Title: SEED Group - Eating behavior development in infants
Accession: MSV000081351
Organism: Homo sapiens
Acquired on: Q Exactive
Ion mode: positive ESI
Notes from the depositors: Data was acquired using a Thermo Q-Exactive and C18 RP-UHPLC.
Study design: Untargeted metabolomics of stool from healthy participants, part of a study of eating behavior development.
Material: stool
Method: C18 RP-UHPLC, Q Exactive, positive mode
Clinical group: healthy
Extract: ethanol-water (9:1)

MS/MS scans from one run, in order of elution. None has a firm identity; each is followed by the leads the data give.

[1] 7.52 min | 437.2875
strong (>30%): 89.0597 377.2661 [C21H38NaO4+] 437.2886 [C23H42NaO6+ precursor]
medium (5-30%): 57.0704 [C4H9+] 59.0496 [C3H7O+] 69.0703 [C5H9+] 71.0858 [C5H11+] 85.1012 [C6H13+] 95.0855 [C7H11+] 109.1011 [C8H13+] 133.0858 227.2005 [C14H27O2+] 317.2445 [C19H34NaO2+] 378.2706
weak (<5%): 55.0548 [C4H7+] 57.0341 81.0701 [C6H9+] 83.0105 [C2H4NaO2+] 83.0857 [C6H11+] 87.0442 123.1169 [C9H15+] 177.1126
ID: Likely formula C23H42O6 ([M+Na]+, ion C23H42NaO6+). A better scan would help confirm this. (p = 0.90)

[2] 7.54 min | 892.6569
strong (>30%): 89.0597 [C4H9O2+] 133.0859 [C6H13O3+]
medium (5-30%): 57.0703 [C4H9+] 67.0546 [C5H7+] 71.0858 [C5H11+] 73.0650 [C4H9O+] 79.0542 [C6H7+] 81.0700 [C6H9+] 85.1012 [C6H13+] 87.0441 [C4H7O2+] 91.0543 [C7H7+] 93.0700 [C7H9+] 95.0855 [C7H11+] 107.0857 [C8H11+] 117.0699 [C9H9+] 117.0908 [C6H13O2+] 119.0855 [C9H11+] 121.1009 [C9H13+] 131.0855 [C10H11+] 133.1006 [C10H13+] 145.1013 [C11H13+] 177.1121 [C8H17O4+]
ID: Ion formula probably C44H94NO16+. (p = 0.68).
Ranked candidates for C44H90O16 [M+NH4]+: CCCCCCCCCCCCCCOCCOCCOCCOCCOCCOCCOCCOCCOCCOCCOCCOCCOCCOCCOCCO (0.30); none of these (0.70)

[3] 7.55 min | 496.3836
strong (>30%): 57.0704 [C4H9+] 71.0858 [C5H11+] 89.0597 [C4H9O2+] 227.2007 [C14H27O2+]
medium (5-30%): 59.0496 [C3H7O+] 67.0545 [C5H7+] 73.0287 [C3H5O2+] 73.0650 [C4H9O+] 81.0701 [C6H9+] 85.1013 [C6H13+] 93.0699 [C7H9+] 95.0855 [C7H11+] 97.1012 [C7H13+] 121.1012 [C9H13+] 133.0860 [C6H13O3+] 149.1325 [C11H17+] 170.1538 [C10H20NO+] 177.1121 [C8H17O4+] 233.2265 [C17H29+] 234.2301 435.2684 436.2726
ID: Ion formula probably C25H54NO8+. This spectrum alone may not be enough to confirm it. (p = 0.67)

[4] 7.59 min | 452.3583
strong (>30%): 57.0703 [C4H9+] 71.0858 [C5H11+] 89.0598 [C4H9O2+] 133.0860 [C6H13O3+] 227.2008 [C14H27O2+]
medium (5-30%): 57.0340 [C3H5O+] 59.0496 [C3H7O+] 73.0287 [C3H5O2+] 73.0651 [C4H9O+] 81.0700 [C6H9+] 85.1013 [C6H13+] 95.0855 [C7H11+] 97.1009 [C7H13+] 117.0546 [C5H9O3+] 117.0910 [C6H13O2+] 177.1122 [C8H17O4+] 195.1224 [C8H19O5+] 239.1486 [C10H23O6+] 257.2470 [C16H33O2+] 337.1983 363.3102 [C20H43O5+] 407.3375 [C22H47O6+]
ID: Likely formula C23H46O7 ([M+NH4]+, ion C23H50NO7+). Class: Carboxylic acids and derivatives. (p = 0.82).
Ranked candidates for C23H46O7 [M+NH4]+: CCCCCCCCCCCCOCCOCCOCCOCCOCCOC=O (in silico) (0.09); C=CCCCCCCCCCOCCOCCOCCOCCOCCOCCO (0.07); none of these (0.84)

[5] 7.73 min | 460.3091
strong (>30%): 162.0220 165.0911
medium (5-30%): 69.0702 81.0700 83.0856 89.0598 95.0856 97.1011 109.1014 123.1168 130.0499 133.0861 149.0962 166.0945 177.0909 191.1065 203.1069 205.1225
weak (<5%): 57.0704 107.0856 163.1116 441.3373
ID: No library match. Ranked ion formulas (unconfirmed): C24H46NO5S+, score 0.57. Under C24H46NO5S+: fragment formulas: 205.1225 C13H17O2+, 203.1069 C13H15O2+, 191.1065 C12H15O2+, 177.0909 C11H13O2+, 165.0911 C10H13O2+, 163.1116 C11H15O+, 162.0220 C5H8NO3S+, 149.0962 C10H13O+, 130.0499 C5H8NO3+, 123.1168 C9H15+, 109.1014 C8H13+, 107.0856 C8H11+, 97.1011 C7H13+, 95.0856 C7H11+, 83.0856 C6H11+, 81.0700 C6H9+, 69.0702 C5H9+, 57.0704 C4H9+.

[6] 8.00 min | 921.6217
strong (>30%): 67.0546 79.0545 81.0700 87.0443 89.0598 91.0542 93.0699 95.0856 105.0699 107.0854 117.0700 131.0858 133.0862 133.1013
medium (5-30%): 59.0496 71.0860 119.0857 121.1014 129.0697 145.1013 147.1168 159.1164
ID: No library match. No confident formula. Fragments with one fitting formula: 159.1164 C12H15+, 147.1168 C11H15+, 145.1013 C11H13+, 133.1013 C10H13+, 133.0862 C6H13O3+, 131.0858 C10H11+, 129.0697 C10H9+, 121.1014 C9H13+, 119.0857 C9H11+, 117.0700 C9H9+, 107.0854 C8H11+, 105.0699 C8H9+, 95.0856 C7H11+, 93.0699 C7H9+, 91.0542 C7H7+, 89.0598 C4H9O2+, 87.0443 C4H7O2+, 81.0700 C6H9+, 79.0545 C6H7+, 71.0860 C5H11+, 67.0546 C5H7+, 59.0496 C3H7O+.

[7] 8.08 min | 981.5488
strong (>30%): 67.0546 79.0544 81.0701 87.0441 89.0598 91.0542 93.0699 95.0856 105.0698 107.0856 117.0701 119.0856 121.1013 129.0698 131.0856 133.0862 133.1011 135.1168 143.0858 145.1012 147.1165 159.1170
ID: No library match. No confident formula. Fragments with one fitting formula: 159.1170 C12H15+, 147.1165 C11H15+, 145.1012 C11H13+, 143.0858 C11H11+, 135.1168 C10H15+, 133.1011 C10H13+, 133.0862 C6H13O3+, 131.0856 C10H11+, 129.0698 C10H9+, 121.1013 C9H13+, 119.0856 C9H11+, 117.0701 C9H9+, 107.0856 C8H11+, 105.0698 C8H9+, 95.0856 C7H11+, 93.0699 C7H9+, 91.0542 C7H7+, 89.0598 C4H9O2+, 87.0441 C4H7O2+, 81.0701 C6H9+, 79.0544 C6H7+, 67.0546 C5H7+.

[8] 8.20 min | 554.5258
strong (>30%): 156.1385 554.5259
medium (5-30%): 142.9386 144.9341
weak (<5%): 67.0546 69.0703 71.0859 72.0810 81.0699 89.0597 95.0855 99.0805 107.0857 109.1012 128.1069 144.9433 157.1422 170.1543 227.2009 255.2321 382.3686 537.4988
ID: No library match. Ranked ion formulas (unconfirmed): C33H68N3O3+, score 0.50. Top candidate: [M+H]+ of C33H67N3O3. Under C33H68N3O3+: fragment formulas: 382.3686 C24H48NO2+, 156.1385 C9H18NO+, 99.0805 C6H11O+.
